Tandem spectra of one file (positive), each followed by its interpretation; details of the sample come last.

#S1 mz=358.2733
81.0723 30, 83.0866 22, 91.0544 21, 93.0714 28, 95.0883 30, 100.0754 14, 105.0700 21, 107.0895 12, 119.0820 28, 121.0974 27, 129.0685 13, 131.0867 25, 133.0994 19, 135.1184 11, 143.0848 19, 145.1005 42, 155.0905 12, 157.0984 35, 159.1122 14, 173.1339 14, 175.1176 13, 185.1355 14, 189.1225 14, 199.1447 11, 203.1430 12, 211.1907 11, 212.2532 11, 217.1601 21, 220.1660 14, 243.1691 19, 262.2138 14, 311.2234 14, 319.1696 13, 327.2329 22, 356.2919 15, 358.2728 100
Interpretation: Best ion formula, uncertain: C23H36NO2+. It comes off at 7.2 min.

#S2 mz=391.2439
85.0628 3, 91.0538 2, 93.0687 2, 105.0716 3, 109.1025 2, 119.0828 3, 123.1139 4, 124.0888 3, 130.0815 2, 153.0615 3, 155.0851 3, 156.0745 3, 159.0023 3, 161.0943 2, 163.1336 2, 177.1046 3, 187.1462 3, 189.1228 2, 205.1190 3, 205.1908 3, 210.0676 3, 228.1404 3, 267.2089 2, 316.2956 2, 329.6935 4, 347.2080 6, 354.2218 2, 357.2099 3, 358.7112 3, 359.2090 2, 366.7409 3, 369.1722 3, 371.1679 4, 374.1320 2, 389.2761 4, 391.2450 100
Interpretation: Best ion formula, uncertain: C21H36NaO5+. Another ion of the same compound would help confirm this. It comes off at 7.2 min.

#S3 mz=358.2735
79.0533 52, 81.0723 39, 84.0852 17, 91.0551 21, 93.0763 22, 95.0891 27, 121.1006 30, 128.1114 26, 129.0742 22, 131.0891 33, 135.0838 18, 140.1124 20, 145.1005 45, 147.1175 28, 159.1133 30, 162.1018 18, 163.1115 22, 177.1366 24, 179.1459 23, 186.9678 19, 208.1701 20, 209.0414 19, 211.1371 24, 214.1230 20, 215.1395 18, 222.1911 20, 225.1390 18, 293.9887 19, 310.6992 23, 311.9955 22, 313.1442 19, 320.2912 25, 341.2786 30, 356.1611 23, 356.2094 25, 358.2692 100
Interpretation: Best ion formula, uncertain: C23H36NO2+. It comes off at 7.2 min.

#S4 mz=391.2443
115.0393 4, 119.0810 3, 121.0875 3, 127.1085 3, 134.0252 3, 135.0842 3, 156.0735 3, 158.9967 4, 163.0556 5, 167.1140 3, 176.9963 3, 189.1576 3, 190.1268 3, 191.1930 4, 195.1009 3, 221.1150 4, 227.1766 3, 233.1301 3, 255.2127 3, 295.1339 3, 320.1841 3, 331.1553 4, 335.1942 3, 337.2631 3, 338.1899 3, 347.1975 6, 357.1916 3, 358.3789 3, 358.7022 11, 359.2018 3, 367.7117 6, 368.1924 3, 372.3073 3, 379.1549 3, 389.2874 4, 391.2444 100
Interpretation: Best ion formula, uncertain: C21H36NaO5+. Another ion of the same compound would help confirm this. It comes off at 7.2 min.

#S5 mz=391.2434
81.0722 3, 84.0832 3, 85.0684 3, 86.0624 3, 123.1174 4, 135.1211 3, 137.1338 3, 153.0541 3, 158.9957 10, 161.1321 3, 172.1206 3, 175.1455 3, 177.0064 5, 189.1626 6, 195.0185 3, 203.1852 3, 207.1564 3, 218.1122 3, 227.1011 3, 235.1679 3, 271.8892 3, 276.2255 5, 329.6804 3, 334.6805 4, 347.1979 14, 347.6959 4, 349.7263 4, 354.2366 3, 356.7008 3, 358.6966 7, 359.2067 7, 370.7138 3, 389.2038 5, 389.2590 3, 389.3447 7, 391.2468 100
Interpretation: Best ion formula, uncertain: C21H36NaO5+. Another ion of the same compound would help confirm this. It comes off at 7.2 min.

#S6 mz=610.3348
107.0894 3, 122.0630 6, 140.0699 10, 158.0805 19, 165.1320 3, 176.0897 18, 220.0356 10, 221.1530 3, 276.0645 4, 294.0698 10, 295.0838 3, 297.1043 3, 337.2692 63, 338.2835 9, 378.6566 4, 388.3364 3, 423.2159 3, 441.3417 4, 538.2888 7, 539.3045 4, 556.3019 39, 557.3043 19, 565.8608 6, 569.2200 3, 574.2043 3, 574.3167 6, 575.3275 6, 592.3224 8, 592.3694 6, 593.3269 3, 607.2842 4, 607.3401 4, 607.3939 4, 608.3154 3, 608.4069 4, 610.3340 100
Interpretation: Precursor loses H2O to 592.3224, 2 H2O to 574.3167, 3 H2O to 556.3019. Tentative formulas, best first: C28H53NO11P+, score 0.58; C35H48NO8+, score 0.42. The first would be C28H52NO11P as [M+H]+. Assuming C28H53NO11P+: peaks explained: 592.3224 C28H51NO10P+, 556.3019 C28H47NO8P+, 538.2888 C28H45NO7P+, 423.2159 C19H36O8P+, 388.3364 C22H46NO4+, 338.2835 C17H41NO3P+, 337.2692 C21H37O3+, 221.1530 C14H21O2+, 220.0356 C7H11NO5P+, 176.0897 C7H14NO4+, 158.0805 C7H12NO3+, 140.0699 C7H10NO2+. It comes off at 7.2 min.

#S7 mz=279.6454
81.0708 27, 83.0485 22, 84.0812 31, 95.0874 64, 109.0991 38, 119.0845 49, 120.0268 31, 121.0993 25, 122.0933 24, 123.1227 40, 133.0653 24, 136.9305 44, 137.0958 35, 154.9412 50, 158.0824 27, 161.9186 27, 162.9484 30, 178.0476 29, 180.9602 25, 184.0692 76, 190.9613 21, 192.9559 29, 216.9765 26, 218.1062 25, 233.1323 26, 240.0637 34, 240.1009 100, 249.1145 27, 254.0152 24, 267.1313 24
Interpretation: No annotation. It comes off at 7.2 min.

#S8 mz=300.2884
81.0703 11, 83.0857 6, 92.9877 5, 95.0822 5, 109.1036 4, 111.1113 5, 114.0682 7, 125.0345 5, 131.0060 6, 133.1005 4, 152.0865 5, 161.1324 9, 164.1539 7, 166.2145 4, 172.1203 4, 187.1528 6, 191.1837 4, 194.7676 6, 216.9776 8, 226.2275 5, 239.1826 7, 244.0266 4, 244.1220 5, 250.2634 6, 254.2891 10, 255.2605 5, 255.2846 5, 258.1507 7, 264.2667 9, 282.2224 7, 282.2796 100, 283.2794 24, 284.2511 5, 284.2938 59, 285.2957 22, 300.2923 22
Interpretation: C18H38NO2+; most likely C18H37NO2 as [M+H]+. No structure assigned. It comes off at 7.3 min.

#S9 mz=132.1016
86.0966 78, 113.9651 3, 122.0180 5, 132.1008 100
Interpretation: [M+H]+ of C6H13NO2; a weak lead is Leucine, CC(C)CC(N)C(=O)O or something close to it. Likely class: Carboxylic acids and derivatives. It comes off at 7.3 min.
Candidates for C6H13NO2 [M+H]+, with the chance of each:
- Leucine, CC(C)CC(N)C(=O)O (60%)
- Isoleucine, CCC(C)C(N)C(=O)O (6%)
- other (34%)
Peak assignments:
- 86.0966 = C5H12N+ loss of CH2O2
- 132.1008 = precursor

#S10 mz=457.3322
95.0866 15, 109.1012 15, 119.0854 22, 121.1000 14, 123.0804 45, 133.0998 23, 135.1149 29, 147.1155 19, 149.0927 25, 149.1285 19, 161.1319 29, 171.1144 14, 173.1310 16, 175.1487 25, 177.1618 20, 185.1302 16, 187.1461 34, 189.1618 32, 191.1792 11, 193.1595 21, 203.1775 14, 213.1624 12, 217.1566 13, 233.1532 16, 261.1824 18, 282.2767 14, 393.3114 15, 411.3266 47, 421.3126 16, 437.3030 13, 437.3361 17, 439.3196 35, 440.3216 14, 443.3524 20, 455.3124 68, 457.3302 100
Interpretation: Best ion formula, uncertain: C29H45O4+. It comes off at 7.3 min.
Peak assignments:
- 95.0866 = C7H11+
- 109.1012 = C8H13+
- 119.0854 = C9H11+
- 121.1000 = C9H13+
- 123.0804 = C8H11O+
- 133.0998 = C10H13+
- 135.1149 = C10H15+
- 147.1155 = C11H15+
- 161.1319 = C12H17+
- 171.1144 = C13H15+
- 173.1310 = C13H17+
- 175.1487 = C13H19+
- 177.1618 = C13H21+
- 185.1302 = C14H17+
- 187.1461 = C14H19+
- 189.1618 = C14H21+
- 191.1792 = C14H23+
- 193.1595 = C13H21O+
- 203.1775 = C15H23+
- 213.1624 = C16H21+
- 217.1566 = C15H21O+
- 233.1532 = C15H21O2+
- 261.1824 = C17H25O2+
- 393.3114 = C28H41O+ loss of CH2O2 + H2O
- 411.3266 = C28H43O2+ loss of CH2O2
- 439.3196 = C29H43O3+ loss of H2O
- 457.3302 = precursor

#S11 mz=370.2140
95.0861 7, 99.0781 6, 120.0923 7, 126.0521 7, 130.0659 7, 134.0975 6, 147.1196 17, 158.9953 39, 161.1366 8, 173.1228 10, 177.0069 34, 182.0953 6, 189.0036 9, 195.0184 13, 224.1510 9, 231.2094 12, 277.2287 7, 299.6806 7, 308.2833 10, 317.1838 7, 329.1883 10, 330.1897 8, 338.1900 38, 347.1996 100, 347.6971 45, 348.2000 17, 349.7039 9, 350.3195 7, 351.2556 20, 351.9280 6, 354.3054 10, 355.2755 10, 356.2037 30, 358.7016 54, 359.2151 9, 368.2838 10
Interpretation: Precursor loses CH4O to 338.1900. By mass alone: 95.0861 C7H11+. It comes off at 7.3 min.

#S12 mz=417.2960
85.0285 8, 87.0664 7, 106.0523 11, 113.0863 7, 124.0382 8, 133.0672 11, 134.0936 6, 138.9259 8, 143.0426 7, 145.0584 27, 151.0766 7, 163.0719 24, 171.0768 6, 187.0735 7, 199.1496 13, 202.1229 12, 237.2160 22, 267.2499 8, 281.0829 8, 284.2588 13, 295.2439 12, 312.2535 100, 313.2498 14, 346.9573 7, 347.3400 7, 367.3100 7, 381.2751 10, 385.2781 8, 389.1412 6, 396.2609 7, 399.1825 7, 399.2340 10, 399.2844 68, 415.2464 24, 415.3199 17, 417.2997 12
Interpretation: C21H41N2O6+; most likely C21H40N2O6 as [M+H]+. No structure assigned. Likely class: Carboxylic acids and derivatives. A better scan would help confirm this. It comes off at 7.4 min.
Candidates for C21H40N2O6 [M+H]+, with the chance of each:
- CCCCCCCCCCCCCC(O)CC(=O)NCC(=O)NC(CO)C(=O)O (in silico) (18%)
- CC(C)CCCCCCCCCCC(O)CC(=O)NCC(=O)NC(CO)C(=O)O (in silico) (3%)
- other (79%)
Peak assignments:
- 85.0285 = C4H5O2+
- 124.0382 = C6H6NO2+
- 163.0719 = C5H11N2O4+
- 171.0768 = C7H11N2O3+
- 187.0735 = C12H11O2+
- 202.1229 = C13H16NO+
- 284.2588 = C17H34NO2+
- 312.2535 = C18H34NO3+
- 313.2498 = C17H33N2O3+
- 381.2751 = C21H37N2O4+ loss of 2 H2O
- 399.2844 = C21H39N2O5+ loss of H2O

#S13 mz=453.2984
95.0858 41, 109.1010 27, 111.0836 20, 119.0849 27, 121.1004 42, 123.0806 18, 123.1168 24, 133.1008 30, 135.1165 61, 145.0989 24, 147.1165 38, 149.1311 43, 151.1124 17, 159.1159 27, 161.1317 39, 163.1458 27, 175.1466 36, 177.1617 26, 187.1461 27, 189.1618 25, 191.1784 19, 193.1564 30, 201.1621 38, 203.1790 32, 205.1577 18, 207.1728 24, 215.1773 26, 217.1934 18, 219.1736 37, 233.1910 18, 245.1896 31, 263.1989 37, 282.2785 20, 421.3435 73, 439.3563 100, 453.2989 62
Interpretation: Best ion formula, uncertain: C29H41O4+. It comes off at 7.4 min.
Peak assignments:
- 95.0858 = C7H11+
- 109.1010 = C8H13+
- 119.0849 = C9H11+
- 121.1004 = C9H13+
- 123.0806 = C8H11O+
- 123.1168 = C9H15+
- 133.1008 = C10H13+
- 135.1165 = C10H15+
- 145.0989 = C11H13+
- 147.1165 = C11H15+
- 149.1311 = C11H17+
- 151.1124 = C10H15O+
- 159.1159 = C12H15+
- 161.1317 = C12H17+
- 163.1458 = C12H19+
- 175.1466 = C13H19+
- 177.1617 = C13H21+
- 187.1461 = C14H19+
- 189.1618 = C14H21+
- 191.1784 = C14H23+
- 193.1564 = C13H21O+
- 201.1621 = C15H21+
- 203.1790 = C15H23+
- 205.1577 = C14H21O+
- 207.1728 = C14H23O+
- 215.1773 = C16H23+
- 217.1934 = C16H25+
- 219.1736 = C15H23O+
- 233.1910 = C16H25O+
- 245.1896 = C17H25O+
- 263.1989 = C17H27O2+
- 453.2989 = precursor

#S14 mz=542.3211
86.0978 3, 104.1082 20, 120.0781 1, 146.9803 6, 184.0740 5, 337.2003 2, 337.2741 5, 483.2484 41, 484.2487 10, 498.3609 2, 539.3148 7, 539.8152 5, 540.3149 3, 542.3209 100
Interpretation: A weak lead: LPC 18:2, C26H50NO7P, [M+Na]+. A better scan would help confirm this. It comes off at 7.4 min.
Peak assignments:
- 146.9803 = C2H5NaO4P+
- 337.2741 = C21H37O3+
- 483.2484 = C23H41NaO7P+ loss of C3H9N
- 542.3209 = precursor

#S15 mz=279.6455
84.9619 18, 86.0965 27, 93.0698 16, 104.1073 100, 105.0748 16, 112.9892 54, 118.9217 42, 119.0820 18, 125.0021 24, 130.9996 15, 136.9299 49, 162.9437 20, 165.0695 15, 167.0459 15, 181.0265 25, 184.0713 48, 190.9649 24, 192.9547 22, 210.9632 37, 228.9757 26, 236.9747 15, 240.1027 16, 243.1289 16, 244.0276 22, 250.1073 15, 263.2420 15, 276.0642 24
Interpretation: Unassigned. It comes off at 7.4 min.

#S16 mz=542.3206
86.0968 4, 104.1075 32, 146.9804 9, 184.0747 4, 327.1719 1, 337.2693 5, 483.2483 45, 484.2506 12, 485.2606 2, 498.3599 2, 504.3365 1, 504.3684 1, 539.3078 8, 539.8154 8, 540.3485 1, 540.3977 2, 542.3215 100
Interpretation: C26H50NNaO7P+; most likely C26H50NO7P as [M+Na]+. No structure assigned. Likely class: Glycerophospholipids. It comes off at 7.4 min.
Peak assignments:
- 86.0968 = C5H12N+
- 104.1075 = C5H14NO+
- 146.9804 = C2H5NaO4P+
- 184.0747 = C12H10NO+
- 483.2483 = C23H41NaO7P+ loss of C3H9N
- 485.2606 = C23H43NaO7P+ loss of C3H7N
- 542.3215 = precursor

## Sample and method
Species: Mus musculus
Mass spectrometer: maXis
Extract: ethanol-water (9:1)
Material: feces
Treatment: normal chow diet
Strain: C57Bl/6
Method: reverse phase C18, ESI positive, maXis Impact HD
Time: 2 months
Antibiotics: none
Project: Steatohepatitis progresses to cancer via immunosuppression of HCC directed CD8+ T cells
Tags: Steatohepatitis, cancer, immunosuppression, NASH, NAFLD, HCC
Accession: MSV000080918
